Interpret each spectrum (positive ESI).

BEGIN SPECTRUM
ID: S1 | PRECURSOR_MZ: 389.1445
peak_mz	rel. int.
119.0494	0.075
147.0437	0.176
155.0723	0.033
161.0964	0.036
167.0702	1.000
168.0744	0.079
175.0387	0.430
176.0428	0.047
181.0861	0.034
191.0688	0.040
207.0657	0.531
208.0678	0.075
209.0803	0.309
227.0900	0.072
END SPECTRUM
Ion C17H25O10+, likely [M+H]+ of C17H24O10; structure open. Retention time: 3.4 min.
Chance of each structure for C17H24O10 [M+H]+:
COc1cc(C=CC(=O)OCC(O)C(O)C(O)C(O)CO)cc(OC)c1O (0.29)
none of these (0.71)
Fragment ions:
119.0494 C8H7O+
147.0437 C9H7O2+
167.0702 C9H11O3+
175.0387 C10H7O3+
207.0657 C11H11O4+
209.0803 C11H13O4+

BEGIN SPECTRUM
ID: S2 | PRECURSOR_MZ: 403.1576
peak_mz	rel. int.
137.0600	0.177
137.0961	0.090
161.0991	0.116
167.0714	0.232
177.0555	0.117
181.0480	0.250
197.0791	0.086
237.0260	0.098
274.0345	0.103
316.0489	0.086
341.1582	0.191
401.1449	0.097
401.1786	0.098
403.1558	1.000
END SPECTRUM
Low-mass fragments fit 137.0961 C9H13O+, 137.0600 C8H9O2+. Retention time: 3.5 min.

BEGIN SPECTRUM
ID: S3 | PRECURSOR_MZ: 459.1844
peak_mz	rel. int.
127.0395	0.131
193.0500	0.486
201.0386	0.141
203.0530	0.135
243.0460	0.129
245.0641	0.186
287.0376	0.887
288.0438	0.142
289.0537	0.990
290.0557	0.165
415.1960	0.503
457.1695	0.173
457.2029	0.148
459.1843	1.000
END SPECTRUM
Ion C19H32NaO11+, likely [M+Na]+ of C19H32O11; structure open. Retention time: 3.3 min.
Fragment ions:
127.0395 C6H7O3+
193.0500 C10H9O4+
201.0386 C8H9O6+
203.0530 C6H12NaO6+
287.0376 C9H12NaO9+
289.0537 C9H14NaO9+
459.1843 C19H32NaO11+ precursor

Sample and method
Source given for the study: food metagenome
Acquired on: maXis
This injection: extract: ethanol; method: dilution 1x
Data set: GFOP - Food - Plate16 fruit/veg
Repository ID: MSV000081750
